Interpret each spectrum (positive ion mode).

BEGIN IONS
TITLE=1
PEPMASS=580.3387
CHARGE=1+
179.049 999
162.022 755 C5H8NO3S+
81.070 741 C6H9+
95.085 545 C7H11+
76.022 536 C2H6NS+
109.101 389 C8H13+
93.070 351 C7H9+
159.117 351 C12H15+
67.055 341 C5H7+
121.101 283 C9H13+
107.086 249 C8H11+
123.117 228 C9H15+
59.050 225 C3H7O+
69.070 217 C5H9+
308.092 130
119.085 127 C9H11+
116.016 126 C4H6NOS+
149.133 121 C11H17+
END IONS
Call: Tentative composition C30H50N3O6S+. Likely class: Carboxylic acids and derivatives. This scan alone may not settle the call. (p = 0.86). RT 5.1 min.

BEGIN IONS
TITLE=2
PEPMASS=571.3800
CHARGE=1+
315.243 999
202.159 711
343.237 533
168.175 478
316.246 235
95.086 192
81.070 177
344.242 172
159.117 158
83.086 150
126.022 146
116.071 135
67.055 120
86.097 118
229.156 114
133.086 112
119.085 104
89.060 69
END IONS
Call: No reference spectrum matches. No formula scored well. Fragments with one fitting formula: 168.175 C11H22N+, 159.117 C12H15+, 119.085 C9H11+, 116.071 C5H10NO2+, 95.086 C7H11+, 89.060 C4H9O2+, 86.097 C5H12N+, 83.086 C6H11+, 81.070 C6H9+, 67.055 C5H7+. RT 5.1 min.

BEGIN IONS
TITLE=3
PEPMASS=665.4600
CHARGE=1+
665.463 999 C36H66NaO9+ precursor
159.117 467 C12H15+
339.290 423 C21H39O3+
95.086 227 C7H11+
67.055 135 C5H7+
353.231 132
89.060 119
59.050 116 C3H7O+
81.070 114 C6H9+
109.101 92 C8H13+
69.070 90 C5H9+
340.290 79
135.116 76 C10H15+
105.070 75 C8H9+
107.085 75 C8H11+
119.085 74 C9H11+
125.096 72 C8H13O+
133.101 69 C10H13+
END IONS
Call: Tentative composition C36H66NaO9+. This scan alone may not settle the call. (p = 0.68). RT 5.1 min.

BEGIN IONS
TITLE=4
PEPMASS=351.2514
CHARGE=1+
123.044 999 C7H7O2+
351.251 818 C21H35O4+ precursor
333.242 489 C21H33O3+ (loss of H2O)
334.245 132
124.047 64
95.086 48 C7H11+
163.075 40 C10H11O2+
149.060 40
305.247 38
111.044 36
81.070 34
137.060 31
109.101 27
57.070 26
69.070 25
83.086 23
67.055 20
END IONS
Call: Tentative composition C21H35O4+. This scan alone may not settle the call. (p = 0.87). RT 5.2 min.

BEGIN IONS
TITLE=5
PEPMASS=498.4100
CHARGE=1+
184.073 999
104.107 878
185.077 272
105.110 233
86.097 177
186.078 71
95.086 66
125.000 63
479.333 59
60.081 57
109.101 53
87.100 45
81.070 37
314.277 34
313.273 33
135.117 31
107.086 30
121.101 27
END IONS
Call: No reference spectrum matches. No formula scored well. Fragments with one fitting formula: 109.101 C8H13+, 104.107 C5H14NO+, 95.086 C7H11+, 86.097 C5H12N+, 60.081 C3H10N+. Commonly read as 104.107 (choline), though other structures fit. RT 5.2 min.

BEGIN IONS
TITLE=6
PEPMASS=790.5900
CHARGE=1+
59.050 999 C3H7O+
117.091 358 C6H13O2+
175.133 122 C9H19O3+
57.034 81 C3H5O+
115.075 60 C6H11O2+
233.174 40 C12H25O4+
159.117 30
99.080 30
118.095 23
101.096 22
447.348 22
END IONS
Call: Likely CC(O)COC(C)COC(C)COC(C)COC(C)COC(C)COC(C)COC(C)COC(C)COC(C)COC(C)COC(C)COC(C)CO (C39H80O14, [M+NH4]+). Likely class: Organooxygen compounds. (p = 0.77). RT 5.2 min.
Possible structures for C39H80O14 [M+NH4]+ (probability): 0.77 CC(O)COC(C)COC(C)COC(C)COC(C)COC(C)COC(C)COC(C)COC(C)COC(C)COC(C)COC(C)COC(C)CO; 0.23 other

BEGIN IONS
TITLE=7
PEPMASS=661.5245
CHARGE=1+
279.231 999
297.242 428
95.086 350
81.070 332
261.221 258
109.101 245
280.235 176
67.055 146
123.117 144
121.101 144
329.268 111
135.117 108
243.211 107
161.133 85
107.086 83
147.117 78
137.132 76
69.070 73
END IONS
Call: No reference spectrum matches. Tentative formulas, best first: C37H73O9+, score 0.53. The first would be C37H72O9 as [M+H]+. Assuming C37H73O9+: assigned ions: 329.268 C19H37O4+, 297.242 C18H33O3+, 279.231 C18H31O2+, 261.221 C18H29O+, 243.211 C18H27+, 161.133 C12H17+, 147.117 C11H15+, 137.132 C10H17+, 135.117 C10H15+, 123.117 C9H15+, 121.101 C9H13+, 109.101 C8H13+, 107.086 C8H11+, 95.086 C7H11+, 81.070 C6H9+, 69.070 C5H9+, 67.055 C5H7+. RT 5.2 min.

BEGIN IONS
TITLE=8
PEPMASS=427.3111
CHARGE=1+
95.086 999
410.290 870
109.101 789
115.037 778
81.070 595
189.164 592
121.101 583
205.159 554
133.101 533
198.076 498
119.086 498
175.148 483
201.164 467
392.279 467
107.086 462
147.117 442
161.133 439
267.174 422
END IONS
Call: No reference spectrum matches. No formula scored well. Fragments with one fitting formula: 161.133 C12H17+, 147.117 C11H15+, 133.101 C10H13+, 121.101 C9H13+, 119.086 C9H11+, 109.101 C8H13+, 107.086 C8H11+, 95.086 C7H11+, 81.070 C6H9+. RT 5.2 min.

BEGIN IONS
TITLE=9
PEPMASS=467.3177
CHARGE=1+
155.010 999
98.984 525
187.148 330 C14H19+
95.085 311 C7H11+
173.021 246
81.070 234 C6H9+
109.101 186 C8H13+
145.101 183 C11H13+
119.085 162 C9H11+
175.148 155 C13H19+
159.117 153 C12H15+
147.117 145 C11H15+
229.047 144
133.102 140 C10H13+
121.101 136 C9H13+
421.309 123 C29H41O2+ (loss of CH2O2)
161.133 121 C12H17+
201.164 120 C15H21+
END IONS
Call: Composition C30H43O4+; not identified further. This scan alone may not settle the call. (p = 0.91). RT 5.2 min.

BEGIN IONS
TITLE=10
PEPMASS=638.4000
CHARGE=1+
134.060 999 C8H8NO+
152.071 766 C8H10NO2+
59.050 301 C3H7O+
341.205 270
159.117 256 C12H15+
81.070 230 C6H9+
95.086 218 C7H11+
121.101 167 C9H13+
109.101 144 C8H13+
93.070 144 C7H9+
67.055 138 C5H7+
343.222 135
105.070 81 C8H9+
99.081 77 C6H11O+
131.085 72 C10H11+
119.086 69 C9H11+
339.191 64
71.086 64 C5H11+
END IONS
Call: Tentative composition C38H56NO7+. This scan alone may not settle the call. (p = 0.72). RT 5.2 min.
Possible structures for C38H55NO7 [M+H]+ (probability): 0.28 CNc1ccccc1C(=O)OC1CC2(C)C(O)CC3(C)C(C(=O)CC4C5(C)CCC(O)C(C)(CO)C5CCC43C)C2CC1(C)C=O; 0.11 CNc1ccccc1C(=O)OC1CC2(C)C(O)CC3(C)C4(C)CCC5C(C)(CO)C(O)CCC5(C)C4CC4OC43C2CC1(C)C=O; 0.61 other

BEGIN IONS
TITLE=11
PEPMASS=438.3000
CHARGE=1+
187.148 999 C14H19+
95.086 959 C7H11+
159.117 873 C12H15+
393.315 871
119.086 834 C9H11+
109.101 829 C8H13+
173.133 825 C13H17+
107.086 803 C8H11+
121.101 783 C9H13+
266.284 731 C18H36N+
145.101 690 C11H13+
201.164 682 C15H21+
133.101 665 C10H13+
421.308 655
147.117 625 C11H15+
123.080 615 C8H11O+
189.164 568 C14H21+
81.070 561 C6H9+
END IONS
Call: Probably LPE O-16:1, C21H44NO6P, as [M+H]+. This scan alone may not settle the call. (p = 0.76). RT 5.2 min.

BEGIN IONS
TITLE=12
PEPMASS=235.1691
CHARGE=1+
235.169 999 C15H23O2+ precursor
179.107 200 C11H15O2+ (loss of C4H8)
57.070 156 C4H9+
133.065 69 C9H9O+
95.085 41 C7H11+
189.164 33 C14H21+ (loss of CH2O2)
109.101 29 C8H13+
81.070 28 C6H9+
180.110 26
93.070 16 C7H9+
119.085 15 C9H11+
133.101 14 C10H13+
105.070 14 C8H9+
211.941 13
135.117 12 C10H15+
176.082 11
123.044 11 C7H7O2+
107.085 11 C8H11+
END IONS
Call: [M+H]+ of C15H22O2; probably 3,5-Ditert-butyl-4-hydroxybenzaldehyde, CC(C)(C)c1cc(C=O)cc(C(C)(C)C)c1O or a near isomer. (p = 0.75). RT 5.2 min.
Possible structures for C15H22O2 [M+H]+ (probability): 0.37 3,5-Ditert-butyl-4-hydroxybenzaldehyde, CC(C)(C)c1cc(C=O)cc(C(C)(C)C)c1O; 0.09 3,5-Di-tert-butylsalicylaldehyde, CC(C)(C)c1cc(C=O)c(O)c(C(C)(C)C)c1; 0.54 other

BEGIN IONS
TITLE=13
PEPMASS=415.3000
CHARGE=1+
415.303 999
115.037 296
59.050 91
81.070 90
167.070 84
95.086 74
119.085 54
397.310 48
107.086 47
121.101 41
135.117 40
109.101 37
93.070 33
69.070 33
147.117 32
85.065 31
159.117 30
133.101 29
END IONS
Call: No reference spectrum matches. No formula scored well. Fragments with one fitting formula: 159.117 C12H15+, 147.117 C11H15+, 135.117 C10H15+, 133.101 C10H13+, 121.101 C9H13+, 119.085 C9H11+, 109.101 C8H13+, 107.086 C8H11+, 95.086 C7H11+, 93.070 C7H9+, 81.070 C6H9+, 69.070 C5H9+, 59.050 C3H7O+. RT 5.2 min.

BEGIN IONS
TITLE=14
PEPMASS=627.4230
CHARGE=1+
99.042 999 C3H8NaO2+
97.026 334 C3H6NaO2+
507.381 281
508.384 212
627.424 149 C36H60NaO7+ precursor
59.050 63 C3H7O+
81.070 58 C6H9+
159.117 57 C12H15+
95.086 51 C7H11+
109.101 47 C8H13+
67.055 37
98.030 37
97.101 22
509.388 22
107.085 21
121.101 21
END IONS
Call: Tentative composition C36H60NaO7+. This ion alone may not settle the call. (p = 0.86). RT 5.3 min.

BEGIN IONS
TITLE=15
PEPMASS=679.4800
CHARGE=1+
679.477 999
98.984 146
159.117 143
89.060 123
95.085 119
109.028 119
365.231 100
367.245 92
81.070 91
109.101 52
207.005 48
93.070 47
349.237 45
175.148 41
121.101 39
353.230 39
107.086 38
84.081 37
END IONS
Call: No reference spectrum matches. No formula scored well. Fragments with one fitting formula: 159.117 C12H15+, 121.101 C9H13+, 109.101 C8H13+, 107.086 C8H11+, 95.085 C7H11+, 93.070 C7H9+, 89.060 C4H9O2+, 84.081 C5H10N+, 81.070 C6H9+. Commonly read as 89.060 (polyethylene glycol unit), 84.081 (lysine or pipecolate immonium), though other structures fit. RT 5.3 min.

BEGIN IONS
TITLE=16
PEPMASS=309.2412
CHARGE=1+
277.216 999 C18H29O2+ (loss of CH4O)
71.086 654 C5H11+
81.070 639 C6H9+
93.070 602 C7H9+
95.086 598 C7H11+
99.081 587 C6H11O+
67.055 551 C5H7+
109.101 482 C8H13+
107.086 478 C8H11+
79.055 420 C6H7+
69.070 393 C5H9+
97.101 380 C7H13+
135.117 362 C10H15+
121.101 360 C9H13+
125.096 353 C8H13O+
151.112 334 C10H15O+
83.086 319 C6H11+
119.086 311 C9H11+
END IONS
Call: Probably FA 18:3;O methyl ester, C19H32O3, as [M+H]+. (p = 0.73). RT 5.3 min.

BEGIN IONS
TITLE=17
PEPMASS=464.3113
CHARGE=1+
292.300 999 C20H38N+
310.310 701 C20H40NO+
464.314 455 C23H47NO6P+ precursor
81.070 429 C6H9+
95.086 397 C7H11+
446.304 326 C23H45NO5P+ (loss of H2O)
293.303 274
109.101 255 C8H13+
67.055 232 C5H7+
69.070 209 C5H9+
107.086 205 C8H11+
121.102 202 C9H13+
93.070 202 C7H9+
197.082 186
311.314 185
83.086 173 C6H11+
135.117 162 C10H15+
97.102 141 C7H13+
END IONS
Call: A weak lead: LPE O-18:2, C23H46NO6P, [M+H]+. (p = 0.65). RT 5.3 min.

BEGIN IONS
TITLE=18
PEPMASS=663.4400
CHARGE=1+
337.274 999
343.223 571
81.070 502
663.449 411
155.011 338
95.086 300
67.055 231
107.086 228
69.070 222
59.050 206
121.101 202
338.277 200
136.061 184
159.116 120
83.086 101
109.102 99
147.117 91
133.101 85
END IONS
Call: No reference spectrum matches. No formula scored well. Fragments with one fitting formula: 147.117 C11H15+, 133.101 C10H13+, 121.101 C9H13+, 109.102 C8H13+, 107.086 C8H11+, 95.086 C7H11+, 83.086 C6H11+, 81.070 C6H9+, 69.070 C5H9+, 67.055 C5H7+, 59.050 C3H7O+. RT 5.3 min.

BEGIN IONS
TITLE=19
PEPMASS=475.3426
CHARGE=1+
165.091 999 C10H13O2+
205.122 207 C13H17O2+
109.101 185 C8H13+
95.086 182 C7H11+
152.032 177
81.070 177 C6H9+
121.101 152 C9H13+
135.117 149 C10H15+
107.086 123 C8H11+
177.164 117 C13H21+
93.070 111 C7H9+
147.117 111 C11H15+
123.117 110 C9H15+
151.075 108 C9H11O2+
133.101 100 C10H13+
69.070 100 C5H9+
191.107 99 C12H15O2+
166.095 93
END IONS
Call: Composition C29H47O5+; not identified further. This scan alone may not settle the call. (p = 0.93). RT 5.3 min.

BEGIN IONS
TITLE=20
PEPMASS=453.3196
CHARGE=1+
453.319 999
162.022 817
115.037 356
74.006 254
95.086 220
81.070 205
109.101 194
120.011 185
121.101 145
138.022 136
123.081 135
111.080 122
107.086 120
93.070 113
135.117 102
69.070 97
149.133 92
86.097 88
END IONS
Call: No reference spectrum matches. No formula scored well. Fragments with one fitting formula: 149.133 C11H17+, 135.117 C10H15+, 121.101 C9H13+, 109.101 C8H13+, 107.086 C8H11+, 95.086 C7H11+, 93.070 C7H9+, 86.097 C5H12N+, 81.070 C6H9+, 69.070 C5H9+. RT 5.3 min.

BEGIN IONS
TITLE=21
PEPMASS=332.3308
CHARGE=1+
332.331 999 C23H42N+ precursor
91.054 492 C7H7+
240.269 288 C16H34N+ (loss of C7H8)
58.066 192 C3H8N+
95.086 45 C7H11+
241.271 39
81.070 30 C6H9+
92.058 29
57.070 28 C4H9+
109.101 26 C8H13+
71.086 23 C5H11+
69.070 22 C5H9+
119.085 19
121.102 19
135.117 12
107.085 11
93.070 10
289.179 10
END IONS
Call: [M]+ of C23H42N; probably Benzyl-dimethyl-tetradecylammonium, CCCCCCCCCCCCCC[N+](C)(C)Cc1ccccc1 or a near isomer. Likely class: Benzene and substituted derivatives. (p = 0.80). RT 5.3 min.
Possible structures for C23H42N [M]+ (probability): 0.80 Benzyl-dimethyl-tetradecylammonium, CCCCCCCCCCCCCC[N+](C)(C)Cc1ccccc1; 0.20 other

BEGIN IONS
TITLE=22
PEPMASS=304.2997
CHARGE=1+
304.299 999 C21H38N+ precursor
91.054 581 C7H7+
212.237 261 C14H30N+ (loss of C7H8)
58.066 159 C3H8N+
121.101 55 C9H13+
81.070 53 C6H9+
95.086 52 C7H11+
92.058 48
93.070 46 C7H9+
90.977 41
213.241 39
107.085 38 C8H11+
119.086 33 C9H11+
180.102 32
135.117 32 C10H15+
109.101 32 C8H13+
131.086 32 C10H11+
133.102 31 C10H13+
END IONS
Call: [M]+ of C21H38N; probably Benzododecinium, CCCCCCCCCCCC[N+](C)(C)Cc1ccccc1 or a near isomer. Likely class: Benzene and substituted derivatives. (p = 0.75). RT 5.3 min.
Possible structures for C21H38N [M]+ (probability): 0.75 Benzododecinium, CCCCCCCCCCCC[N+](C)(C)Cc1ccccc1; 0.25 other

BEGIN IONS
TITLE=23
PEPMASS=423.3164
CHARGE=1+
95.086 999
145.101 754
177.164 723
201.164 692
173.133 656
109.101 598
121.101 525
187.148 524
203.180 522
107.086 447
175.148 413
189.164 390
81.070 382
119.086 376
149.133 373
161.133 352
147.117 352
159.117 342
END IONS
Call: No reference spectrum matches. No formula scored well. Fragments with one fitting formula: 173.133 C13H17+, 161.133 C12H17+, 159.117 C12H15+, 149.133 C11H17+, 147.117 C11H15+, 145.101 C11H13+, 121.101 C9H13+, 119.086 C9H11+, 109.101 C8H13+, 107.086 C8H11+, 95.086 C7H11+, 81.070 C6H9+. RT 5.3 min.

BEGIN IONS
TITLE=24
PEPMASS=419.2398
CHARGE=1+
197.081 999 C10H13O4+
95.086 493 C7H11+
81.070 477 C6H9+
109.101 353 C8H13+
69.070 268 C5H9+
107.086 242 C8H11+
99.080 232 C6H11O+
97.101 182 C7H13+
121.101 182 C9H13+
93.070 178 C7H9+
57.070 173 C4H9+
123.117 169 C9H15+
83.086 164 C6H11+
67.055 148 C5H7+
119.086 133 C9H11+
147.117 133 C11H15+
149.132 133 C11H17+
317.174 132 C19H25O4+
END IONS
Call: Likely formula C24H34O6 ([M+H]+, ion C24H35O6+). (p = 0.70). RT 5.3 min.

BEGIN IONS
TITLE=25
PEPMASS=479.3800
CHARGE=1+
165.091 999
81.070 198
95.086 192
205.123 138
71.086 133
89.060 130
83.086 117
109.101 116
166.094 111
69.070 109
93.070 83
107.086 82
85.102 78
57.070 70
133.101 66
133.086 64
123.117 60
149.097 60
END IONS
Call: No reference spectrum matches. No formula scored well. Fragments with one fitting formula: 123.117 C9H15+, 109.101 C8H13+, 107.086 C8H11+, 95.086 C7H11+, 93.070 C7H9+, 89.060 C4H9O2+, 85.102 C6H13+, 83.086 C6H11+, 81.070 C6H9+, 71.086 C5H11+, 69.070 C5H9+, 57.070 C4H9+. RT 5.3 min.

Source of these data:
Organism: Mus musculus
Acquired on: Q Exactive
Preparation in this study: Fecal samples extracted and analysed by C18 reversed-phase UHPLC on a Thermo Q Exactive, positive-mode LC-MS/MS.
This injection: strain: C57BL/6N; latitude and longitude as deposited: 42.06 N, 87.67 W; method: C18 RP UHPLC, Q Exactive, positive mode; medium: regular chow diet; treatment: sleep disruption; time: day 2 of sleep disruption; material: feces
Dataset: ONR MouseStudy
Accession: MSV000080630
